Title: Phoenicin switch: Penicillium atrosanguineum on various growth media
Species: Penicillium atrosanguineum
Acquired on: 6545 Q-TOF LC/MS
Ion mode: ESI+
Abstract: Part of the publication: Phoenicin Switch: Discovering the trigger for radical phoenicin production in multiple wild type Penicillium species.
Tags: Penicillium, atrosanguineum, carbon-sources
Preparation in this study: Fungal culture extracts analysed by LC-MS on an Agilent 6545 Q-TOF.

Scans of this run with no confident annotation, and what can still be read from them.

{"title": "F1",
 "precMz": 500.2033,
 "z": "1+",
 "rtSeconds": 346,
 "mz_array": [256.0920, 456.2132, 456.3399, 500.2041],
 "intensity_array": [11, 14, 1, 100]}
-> Best ion formula, uncertain: C28H31NNaO6+. Another ion of the same compound would help confirm this. Estimated probability 0.70.
Peaks:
- 456.2132 C27H31NNaO4+
- 500.2041 C28H31NNaO6+ (precursor)

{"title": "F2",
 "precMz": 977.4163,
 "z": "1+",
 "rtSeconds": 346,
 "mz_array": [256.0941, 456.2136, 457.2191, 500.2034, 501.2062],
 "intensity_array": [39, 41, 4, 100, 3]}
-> Best ion formula, uncertain: C56H62N2NaO12+. Estimated probability 0.64.
Peaks:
- 256.0941 C13H15NNaO3+
- 456.2136 C27H31NNaO4+
- 500.2034 C28H31NNaO6+

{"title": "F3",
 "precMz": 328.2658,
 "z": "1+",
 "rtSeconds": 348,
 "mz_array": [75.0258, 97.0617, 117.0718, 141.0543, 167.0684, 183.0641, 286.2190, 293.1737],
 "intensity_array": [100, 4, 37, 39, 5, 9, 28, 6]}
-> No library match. No confident formula. Precursor loses C3H6 to 286.2190.

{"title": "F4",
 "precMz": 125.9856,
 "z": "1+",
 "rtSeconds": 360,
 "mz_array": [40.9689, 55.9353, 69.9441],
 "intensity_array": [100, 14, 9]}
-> Reads as inorganic or metal-containing ion. A better scan would help confirm this. Estimated probability 0.78.

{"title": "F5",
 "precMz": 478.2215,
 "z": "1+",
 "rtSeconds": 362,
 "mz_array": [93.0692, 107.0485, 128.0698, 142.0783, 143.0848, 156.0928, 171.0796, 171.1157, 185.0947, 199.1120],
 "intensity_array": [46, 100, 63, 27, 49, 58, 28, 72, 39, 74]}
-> Best ion formula, uncertain: C28H32NO6+. A better scan would help confirm this. Estimated probability 0.68.
Peaks:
- 93.0692 C7H9+
- 107.0485 C7H7O+
- 128.0698 C6H10NO2+
- 142.0783 C11H10+•
- 143.0848 C11H11+
- 156.0928 C12H12+•
- 171.0796 C12H11O+
- 171.1157 C13H15+
- 199.1120 C14H15O+

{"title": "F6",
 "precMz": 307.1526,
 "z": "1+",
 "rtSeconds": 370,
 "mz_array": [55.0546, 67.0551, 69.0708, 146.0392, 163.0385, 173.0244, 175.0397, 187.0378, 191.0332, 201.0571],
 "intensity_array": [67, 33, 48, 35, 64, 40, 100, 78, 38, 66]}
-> The ion is C17H23O5+. A better scan would help confirm this. Estimated probability 0.97.
Peaks:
- 55.0546 C4H7+
- 67.0551 C5H7+
- 163.0385 C9H7O3+
- 175.0397 C10H7O3+
- 191.0332 C10H7O4+

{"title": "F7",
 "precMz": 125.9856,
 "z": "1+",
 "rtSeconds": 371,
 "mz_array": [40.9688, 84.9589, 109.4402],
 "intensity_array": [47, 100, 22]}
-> Reads as inorganic or metal-containing ion. Estimated probability 0.80.

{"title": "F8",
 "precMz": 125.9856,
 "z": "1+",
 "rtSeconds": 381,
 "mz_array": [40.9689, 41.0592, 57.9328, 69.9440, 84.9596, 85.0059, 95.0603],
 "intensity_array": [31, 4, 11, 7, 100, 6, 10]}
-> Reads as inorganic or metal-containing ion. A better scan would help confirm this. Estimated probability 0.78.

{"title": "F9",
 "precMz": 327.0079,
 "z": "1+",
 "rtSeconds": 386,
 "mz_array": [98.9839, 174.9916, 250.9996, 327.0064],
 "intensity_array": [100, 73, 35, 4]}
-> Best ion formula, uncertain: C9H19Cl3O4P+. Estimated probability 0.80.
Candidates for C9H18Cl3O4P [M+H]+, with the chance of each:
- Tris(2-chloropropyl) phosphate, CC(Cl)COP(=O)(OCC(C)Cl)OCC(C)Cl (0.39)
- Tris(1-chloro-2-propyl)phosphate, CC(CCl)OP(=O)(OC(C)CCl)OC(C)CCl (0.17)
- bis(1-chloropropan-2-yl) 2-chloropropyl phosphate, CC(Cl)COP(=O)(OC(C)CCl)OC(C)CCl (0.06)
- 1-chloropropan-2-yl bis(2-chloropropyl) phosphate, CC(Cl)COP(=O)(OCC(C)Cl)OC(C)CCl (0.04)
- Tris(3-chloropropyl) phosphate, O=P(OCCCCl)(OCCCCl)OCCCCl (0.04)
- other (0.30)

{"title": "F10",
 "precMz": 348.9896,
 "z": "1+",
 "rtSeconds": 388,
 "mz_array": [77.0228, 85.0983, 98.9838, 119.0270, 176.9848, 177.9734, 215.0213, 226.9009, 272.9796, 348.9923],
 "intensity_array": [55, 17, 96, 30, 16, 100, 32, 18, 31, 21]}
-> Best ion formula, uncertain: C9H18Cl3NaO4P+. A better scan would help confirm this.

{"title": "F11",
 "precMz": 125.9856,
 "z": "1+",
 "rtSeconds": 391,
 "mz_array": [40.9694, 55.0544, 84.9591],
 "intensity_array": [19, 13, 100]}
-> Reads as inorganic or metal-containing ion. A better scan would help confirm this. Estimated probability 0.75.

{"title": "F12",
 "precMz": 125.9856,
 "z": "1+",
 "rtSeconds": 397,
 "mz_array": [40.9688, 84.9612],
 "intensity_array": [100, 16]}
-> Reads as inorganic or metal-containing ion. A better scan would help confirm this. Estimated probability 0.78.

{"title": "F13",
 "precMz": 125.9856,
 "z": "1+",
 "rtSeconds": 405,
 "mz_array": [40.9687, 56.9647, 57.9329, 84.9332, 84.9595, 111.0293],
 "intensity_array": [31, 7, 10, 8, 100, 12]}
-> Reads as inorganic or metal-containing ion. A better scan would help confirm this. Estimated probability 0.78.

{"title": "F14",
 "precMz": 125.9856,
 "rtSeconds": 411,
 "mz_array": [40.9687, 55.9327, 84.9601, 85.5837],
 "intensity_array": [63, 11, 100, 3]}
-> Reads as inorganic or metal-containing ion. Estimated probability 0.80.

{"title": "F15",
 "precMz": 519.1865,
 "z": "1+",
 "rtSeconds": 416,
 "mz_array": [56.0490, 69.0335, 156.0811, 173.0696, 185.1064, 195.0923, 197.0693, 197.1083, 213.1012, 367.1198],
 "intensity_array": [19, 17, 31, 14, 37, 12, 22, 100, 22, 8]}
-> Probably not a sample metabolite as such: calcium adduct ion, CaC17H39N2O11S+. Estimated probability 0.55.

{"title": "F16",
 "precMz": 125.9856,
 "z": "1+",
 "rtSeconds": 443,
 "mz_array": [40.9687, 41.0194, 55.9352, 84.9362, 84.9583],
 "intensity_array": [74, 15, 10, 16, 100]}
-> Reads as inorganic or metal-containing ion. Estimated probability 0.80.

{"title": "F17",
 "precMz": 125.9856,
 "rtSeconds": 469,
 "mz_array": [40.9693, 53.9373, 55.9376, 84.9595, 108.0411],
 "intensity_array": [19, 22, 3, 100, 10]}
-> Reads as inorganic or metal-containing ion. Estimated probability 0.65.

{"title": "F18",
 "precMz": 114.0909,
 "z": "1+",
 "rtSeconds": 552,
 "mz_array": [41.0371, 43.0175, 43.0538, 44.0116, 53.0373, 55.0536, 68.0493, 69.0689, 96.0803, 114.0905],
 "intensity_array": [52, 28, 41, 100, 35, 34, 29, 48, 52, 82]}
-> The ion is C6H12NO+. A better scan would help confirm this. Estimated probability 0.98.
Peaks:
- 43.0175 C2H3O+
- 43.0538 C3H7+
- 55.0536 C4H7+
- 68.0493 C4H6N+
- 69.0689 C5H9+
- 96.0803 C6H10N+
- 114.0905 C6H12NO+ (precursor)

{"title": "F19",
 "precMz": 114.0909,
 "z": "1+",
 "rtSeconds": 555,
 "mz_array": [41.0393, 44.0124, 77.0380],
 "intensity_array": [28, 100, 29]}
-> Tentatively Caprolactam, OC1=NCCCCC1 or a related isomer (C6H11NO, [M+H]+). Estimated probability 0.64.
Peaks:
- 41.0393 C3H5+
- 44.0124 CH2NO+
Candidates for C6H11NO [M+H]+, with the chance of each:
- Caprolactam, OC1=NCCCCC1 (0.42)
- Cyclohexanone oxime, ON=C1CCCCC1 (0.07)
- cyclopentanecarboxamide, NC(=O)C1CCCC1 (0.04)
- other (0.47)

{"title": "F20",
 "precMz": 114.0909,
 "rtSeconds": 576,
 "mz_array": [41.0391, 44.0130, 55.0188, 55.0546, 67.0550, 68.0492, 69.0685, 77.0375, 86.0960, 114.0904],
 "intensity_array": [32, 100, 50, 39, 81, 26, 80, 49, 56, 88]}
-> Likely Caprolactam, OC1=NCCCCC1 (C6H11NO, [M+H]+). A better scan would help confirm this. Estimated probability 0.87.
Peaks:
- 41.0391 C3H5+
- 44.0130 CH2NO+
- 55.0546 C4H7+
- 67.0550 C5H7+
- 68.0492 C4H6N+
- 86.0960 C5H12N+
- 114.0904 C6H12NO+ (precursor)
Candidates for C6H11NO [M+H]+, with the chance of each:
- Caprolactam, OC1=NCCCCC1 (0.87)
- Cyclohexanone oxime, ON=C1CCCCC1 (0.03)
- other (0.10)

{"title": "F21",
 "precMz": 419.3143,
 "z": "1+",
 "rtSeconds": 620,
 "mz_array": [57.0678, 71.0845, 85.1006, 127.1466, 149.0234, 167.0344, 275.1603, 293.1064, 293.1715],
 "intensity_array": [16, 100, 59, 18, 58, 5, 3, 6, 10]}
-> Likely Diisononyl phthalate, CC(C)CCCCCCOC(=O)c1ccccc1C(=O)OCCCCCCC(C)C or a close isomer (C26H42O4, [M+H]+). Class: Benzene and substituted derivatives. A better scan would help confirm this. Estimated probability 0.71.
Peaks:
- 71.0845 C5H11+
- 85.1006 C6H13+
- 149.0234 C8H5O3+
- 167.0344 C8H7O4+
Candidates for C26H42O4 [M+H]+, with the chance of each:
- Diisononyl phthalate, CC(C)CCCCCCOC(=O)c1ccccc1C(=O)OCCCCCCC(C)C (0.71)
- Bis(3,5,5-trimethylhexyl) phthalate, CC(CCOC(=O)c1ccccc1C(=O)OCCC(C)CC(C)(C)C)CC(C)(C)C (0.07)
- other (0.22)

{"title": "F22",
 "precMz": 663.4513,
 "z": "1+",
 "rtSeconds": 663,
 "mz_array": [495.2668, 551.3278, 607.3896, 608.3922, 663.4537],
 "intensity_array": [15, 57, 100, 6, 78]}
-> Likely Tris(2,4-di-tert-butylphenyl)phosphate, CC(C)(C)c1ccc(OP(=O)(Oc2ccc(C(C)(C)C)cc2C(C)(C)C)Oc2ccc(C(C)(C)C)cc2C(C)(C)C)c(C(C)(C)C)c1 (C42H63O4P, [M+H]+). Estimated probability 0.77.
Peaks:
- 551.3278 C34H48O4P+
- 607.3896 C38H56O4P+
- 663.4537 C42H64O4P+ (precursor)
Candidates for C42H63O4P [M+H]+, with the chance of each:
- Tris(2,4-di-tert-butylphenyl)phosphate, CC(C)(C)c1ccc(OP(=O)(Oc2ccc(C(C)(C)C)cc2C(C)(C)C)Oc2ccc(C(C)(C)C)cc2C(C)(C)C)c(C(C)(C)C)c1 (0.77)
- other (0.23)

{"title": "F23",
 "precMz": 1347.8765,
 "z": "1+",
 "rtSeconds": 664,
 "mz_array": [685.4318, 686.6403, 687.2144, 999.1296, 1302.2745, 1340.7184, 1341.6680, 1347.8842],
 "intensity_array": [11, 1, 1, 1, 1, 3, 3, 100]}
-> The ion is C84H126NaO8P2+. Another ion of the same compound would help confirm this.

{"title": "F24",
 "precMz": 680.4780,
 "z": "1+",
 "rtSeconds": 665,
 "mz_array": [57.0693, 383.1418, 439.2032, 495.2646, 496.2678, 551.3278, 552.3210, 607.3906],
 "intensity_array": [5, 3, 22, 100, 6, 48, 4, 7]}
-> Tentatively Tris(2,4-di-tert-butylphenyl)phosphate, CC(C)(C)c1ccc(OP(=O)(Oc2ccc(C(C)(C)C)cc2C(C)(C)C)Oc2ccc(C(C)(C)C)cc2C(C)(C)C)c(C(C)(C)C)c1 or a related isomer (C42H63O4P, [M+NH4]+). Estimated probability 0.65.
Peaks:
- 57.0693 C4H9+
- 439.2032 C26H32O4P+
- 495.2646 C30H40O4P+
- 551.3278 C34H48O4P+
- 607.3906 C38H56O4P+
Candidates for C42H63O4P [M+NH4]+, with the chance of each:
- Tris(2,4-di-tert-butylphenyl)phosphate, CC(C)(C)c1ccc(OP(=O)(Oc2ccc(C(C)(C)C)cc2C(C)(C)C)Oc2ccc(C(C)(C)C)cc2C(C)(C)C)c(C(C)(C)C)c1 (0.43)
- tris(3,5-ditert-butylphenyl) phosphate, CC(C)(C)c1cc(OP(=O)(Oc2cc(C(C)(C)C)cc(C(C)(C)C)c2)Oc2cc(C(C)(C)C)cc(C(C)(C)C)c2)cc(C(C)(C)C)c1 (0.05)
- other (0.52)

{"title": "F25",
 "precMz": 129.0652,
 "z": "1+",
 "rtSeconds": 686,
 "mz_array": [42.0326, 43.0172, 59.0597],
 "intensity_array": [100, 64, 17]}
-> Best ion formula, uncertain: C5H9N2O2+.

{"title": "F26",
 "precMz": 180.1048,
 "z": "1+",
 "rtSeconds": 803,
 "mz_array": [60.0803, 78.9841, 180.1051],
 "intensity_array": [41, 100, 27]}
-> Best ion formula, uncertain: C7H18NO2S+. Estimated probability 0.78.
Peaks:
- 60.0803 C3H10N+
- 78.9841 CH3O2S+
- 180.1051 C7H18NO2S+ (precursor)

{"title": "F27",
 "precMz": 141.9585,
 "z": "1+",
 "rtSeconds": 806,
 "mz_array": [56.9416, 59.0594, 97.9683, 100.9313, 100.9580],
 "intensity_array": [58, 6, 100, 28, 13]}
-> Reads as inorganic or metal-containing ion. Estimated probability 0.80.

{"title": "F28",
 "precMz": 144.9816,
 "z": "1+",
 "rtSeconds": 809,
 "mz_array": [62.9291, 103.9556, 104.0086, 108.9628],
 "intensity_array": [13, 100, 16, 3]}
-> Reads as inorganic or metal-containing ion. Estimated probability 0.80.

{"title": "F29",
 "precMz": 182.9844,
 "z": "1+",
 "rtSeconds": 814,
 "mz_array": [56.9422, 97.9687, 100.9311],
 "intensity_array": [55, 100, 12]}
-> Probably not a sample metabolite as such: iron adduct ion, FeC5H7N2O2+. Estimated probability 0.81.

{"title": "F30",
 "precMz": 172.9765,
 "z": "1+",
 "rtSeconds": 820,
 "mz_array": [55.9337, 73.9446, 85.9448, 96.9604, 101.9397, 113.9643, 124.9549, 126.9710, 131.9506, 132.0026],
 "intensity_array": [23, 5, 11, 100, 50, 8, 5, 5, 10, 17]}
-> Reads as inorganic or metal-containing ion. Estimated probability 0.80.
